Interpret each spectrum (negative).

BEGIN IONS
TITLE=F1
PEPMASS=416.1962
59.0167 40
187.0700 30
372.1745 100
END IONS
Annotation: Tentative composition C25H26N3O3-. Observed at 4.2 min. CE 30.

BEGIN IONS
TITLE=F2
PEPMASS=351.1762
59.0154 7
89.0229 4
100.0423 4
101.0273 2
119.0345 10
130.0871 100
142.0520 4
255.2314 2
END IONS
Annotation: Tentative composition C14H27N2O8-. Estimated probability 0.52. Observed at 4.3 min. CE 30.
Fragment ions: 119.0345: C4H7O4-; 130.0871: C6H12NO2-; 142.0520: C6H8NO3-

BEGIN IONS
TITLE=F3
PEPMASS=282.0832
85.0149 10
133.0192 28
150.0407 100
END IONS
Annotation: Tentatively Guanosine, Nc1nc2c(ncn2C2OC(CO)C(O)C2O)c(=O)[nH]1 or a related isomer (C10H13N5O5, [M-H]-). Estimated probability 0.53. Observed at 4.2 min. CE 30.
Ranked candidates for C10H13N5O5 [M-H]-: Guanosine, Nc1nc2c(ncn2C2OC(CO)C(O)C2O)c(=O)[nH]1: 0.48; Crotonoside, Nc1nc(O)nc2c1ncn2C1OC(CO)C(O)C1O: 0.06; Nc1c2ncn(C3OC(CO)C(O)C3O)c2nc[n+]1[O-]: 0.03; 7-beta-Ribofuranosylguanine, Nc1nc2ncn(C3OC(CO)C(O)C3O)c2c(=O)[nH]1: 0.03; none of these: 0.40
Fragment ions: 150.0407: C4H8NO5-

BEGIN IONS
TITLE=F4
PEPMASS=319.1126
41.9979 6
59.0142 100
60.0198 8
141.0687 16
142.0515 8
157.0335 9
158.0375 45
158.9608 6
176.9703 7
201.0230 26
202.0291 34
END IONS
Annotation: Fragments with one fitting formula: 142.0515 C6H8NO3-, 59.0142 C2H3O2-. No formula scored well. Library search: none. Observed at 4.4 min. CE 30.

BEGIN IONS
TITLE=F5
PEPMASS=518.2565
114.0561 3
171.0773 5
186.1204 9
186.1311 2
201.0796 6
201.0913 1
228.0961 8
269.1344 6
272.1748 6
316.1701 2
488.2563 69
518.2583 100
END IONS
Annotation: Ion C25H36N5O7-, likely [M-H]- of C25H37N5O7; structure open. Observed at 4.4 min. CE 30.

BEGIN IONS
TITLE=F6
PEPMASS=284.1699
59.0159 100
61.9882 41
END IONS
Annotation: Tentative composition C14H23N2O4-. The selected precursor is its M+1 isotope peak. Observed at 4.2 min. CE 30.

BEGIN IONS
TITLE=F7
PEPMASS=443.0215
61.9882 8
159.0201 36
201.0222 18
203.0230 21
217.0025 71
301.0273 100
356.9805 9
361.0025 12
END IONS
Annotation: Tentative formulas, best first: C16H15N2O9S2- (100% of fragment height). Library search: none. Observed at 4.3 min. CE 30.

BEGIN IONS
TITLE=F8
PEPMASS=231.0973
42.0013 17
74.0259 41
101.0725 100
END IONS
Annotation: Ion C9H15N2O5-, likely [M-H]- of C9H16N2O5; structure open. Likely class: Carboxylic acids and derivatives. This scan alone may not settle the call. Estimated probability 0.78. Observed at 4.4 min. CE 30.
Fragment ions: 101.0725: C4H9N2O-

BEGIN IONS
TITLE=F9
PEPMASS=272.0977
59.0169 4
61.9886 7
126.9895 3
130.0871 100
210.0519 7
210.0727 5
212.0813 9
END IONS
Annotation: Tentative formulas, best first: C8H18NO9- (68% of fragment height). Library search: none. Observed at 4.3 min. CE 30.

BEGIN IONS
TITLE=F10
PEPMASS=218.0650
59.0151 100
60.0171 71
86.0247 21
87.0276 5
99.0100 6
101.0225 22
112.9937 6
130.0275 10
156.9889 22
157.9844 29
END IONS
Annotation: Tentative composition C8H12NO6-. This spectrum alone may not be enough to confirm it. The spectrum may be mixed. Observed at 4.4 min. CE 30.

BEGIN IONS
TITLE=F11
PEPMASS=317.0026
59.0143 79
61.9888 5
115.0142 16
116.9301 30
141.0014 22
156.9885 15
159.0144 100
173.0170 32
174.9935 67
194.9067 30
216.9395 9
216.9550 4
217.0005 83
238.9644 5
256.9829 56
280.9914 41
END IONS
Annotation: Losses from the precursor: C2H4O2 to 256.9829. Fragments with one fitting formula: 59.0143 C2H3O2-. No formula scored well. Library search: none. Observed at 4.3 min. CE 30.

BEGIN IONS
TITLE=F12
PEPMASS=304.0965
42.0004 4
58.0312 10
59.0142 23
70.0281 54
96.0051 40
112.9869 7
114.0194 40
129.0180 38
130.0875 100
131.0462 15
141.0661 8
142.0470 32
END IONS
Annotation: Fragments with one fitting formula: 114.0194 C4H4NO3-, 59.0142 C2H3O2-. No formula scored well. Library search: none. Observed at 4.3 min. CE 30.

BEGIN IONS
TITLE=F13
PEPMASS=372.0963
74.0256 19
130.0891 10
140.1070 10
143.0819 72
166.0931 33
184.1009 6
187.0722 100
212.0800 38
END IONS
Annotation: Fragments with one fitting formula: 143.0819 C6H11N2O2-, 74.0256 C2H4NO2-. Commonly read as 74.0256 (glycinate), though other structures fit. No formula scored well. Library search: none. The spectrum may be mixed. Observed at 4.3 min. CE 30.

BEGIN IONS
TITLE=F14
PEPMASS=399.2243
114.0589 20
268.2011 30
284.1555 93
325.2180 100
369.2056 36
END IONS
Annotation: Composition C18H31N4O6-; not identified further. This scan alone may not settle the call. Observed at 4.3 min. CE 30.

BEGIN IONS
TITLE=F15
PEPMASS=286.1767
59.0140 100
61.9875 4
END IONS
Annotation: Ion C13H24N3O4-, likely [M-H]- of C13H25N3O4; structure open. Estimated probability 0.82. Observed at 4.1 min. CE 30.
Fragment ions: 59.0140: C2H3O2-

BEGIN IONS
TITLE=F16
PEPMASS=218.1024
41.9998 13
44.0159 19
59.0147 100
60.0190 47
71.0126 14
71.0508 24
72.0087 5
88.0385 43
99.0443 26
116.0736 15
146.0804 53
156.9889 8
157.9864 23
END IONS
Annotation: Composition C9H16NO5-; not identified further. This scan alone may not settle the call. The spectrum may be mixed. Observed at 4.3 min. CE 30.

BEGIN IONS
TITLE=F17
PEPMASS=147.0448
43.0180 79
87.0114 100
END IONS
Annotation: Tentative composition C9H7O2-. This scan alone may not settle the call. Much of the strong signal is not assigned to this ion. Observed at 4.3 min. CE 30.

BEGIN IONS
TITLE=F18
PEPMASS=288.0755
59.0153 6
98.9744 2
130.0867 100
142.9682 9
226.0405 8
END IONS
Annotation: Tentative formulas, best first: C8H18NO8S- (80% of fragment height); C8H20NO6P2- (80% of fragment height). Top candidate: [M+HCOO]- of C7H17NO6S. If C8H18NO8S-: peaks explained: 226.0405 C6H12NO6S-, 130.0867 C6H12NO2-. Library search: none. Observed at 4.3 min. CE 30.

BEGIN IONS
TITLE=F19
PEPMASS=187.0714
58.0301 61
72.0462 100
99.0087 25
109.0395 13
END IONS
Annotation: Ion C7H11N2O4-, likely [M-H]- of C7H12N2O4; structure open. Estimated probability 0.82. Observed at 4.3 min. CE 30.
Fragment ions: 58.0301: C2H4NO-; 72.0462: C3H6NO-; 99.0087: C4H3O3- (loss of C3H8N2O); 109.0395: C5H5N2O- (loss of C2H6O3)

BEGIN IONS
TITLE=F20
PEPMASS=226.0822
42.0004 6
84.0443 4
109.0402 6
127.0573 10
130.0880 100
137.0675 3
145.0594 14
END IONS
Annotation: Tentative formulas, best first: C9H12N3O4- (57% of fragment height). Top candidate: [M-H]- of C9H13N3O4. If C9H12N3O4-: fragments: 130.0880 C6H12NO2-, 109.0402 C5H5N2O-, 84.0443 C4H6NO-. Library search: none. Observed at 4.4 min. CE 30.

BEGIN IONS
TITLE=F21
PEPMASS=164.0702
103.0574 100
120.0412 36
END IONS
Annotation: Composition C9H10NO2-; not identified further. This scan alone may not settle the call. Much of the strong signal is not assigned to this ion. Observed at 4.2 min. CE 30.

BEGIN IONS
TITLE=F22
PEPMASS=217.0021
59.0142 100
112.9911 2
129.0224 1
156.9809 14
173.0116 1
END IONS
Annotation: Losses from the precursor: C2H4O2 to 156.9809. Fragments with one fitting formula: 59.0142 C2H3O2-. Tentative formulas, best first: C7H6ClN2O4- (100% of fragment height). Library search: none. Observed at 4.2 min. CE 30.

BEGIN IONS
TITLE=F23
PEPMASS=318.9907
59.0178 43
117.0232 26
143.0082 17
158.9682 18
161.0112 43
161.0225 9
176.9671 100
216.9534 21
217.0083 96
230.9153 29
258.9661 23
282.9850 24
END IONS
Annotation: Reads as inorganic or metal-containing ion. This scan alone may not settle the call. Estimated probability 0.58. Observed at 4.1 min. CE 30.

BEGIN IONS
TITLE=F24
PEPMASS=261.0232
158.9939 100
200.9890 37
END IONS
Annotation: Tentative composition C7H8F3O7-. This ion alone may not settle the call. Estimated probability 0.58. Observed at 4.2 min. CE 30.

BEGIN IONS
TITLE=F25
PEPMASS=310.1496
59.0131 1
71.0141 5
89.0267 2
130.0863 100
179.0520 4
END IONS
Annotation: Tentative composition C12H24NO8-. Estimated probability 0.83. Observed at 4.3 min. CE 30.
Fragment ions: 71.0141: C3H3O2-; 130.0863: C6H12NO2-

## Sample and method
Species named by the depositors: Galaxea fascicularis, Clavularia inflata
Instrument: ABI Sciex 6600 TripleTOF
Preparation in this study: Frozen holobiont ground, extracted with methanol/acetonitrile/water (2:2:1), dried, reconstituted in acetonitrile/water; HILIC (BEH Amide) LC-MS/MS on TripleTOF 6600, IDA, positive and negative modes.
Study design: Two symbiotic corals, the stony coral Galaxea fascicularis and the soft coral Clavularia inflata, were exposed to acute heat stress (33 °C for 72 h) or kept at 27 °C. Whole holobiont metabolomes were compared to identify lineage-specific thermal responses.
Method: HILIC, negative mode
Material: whole coral holobiont
Time: 72 h
Treatment: control (27 °C)
Title: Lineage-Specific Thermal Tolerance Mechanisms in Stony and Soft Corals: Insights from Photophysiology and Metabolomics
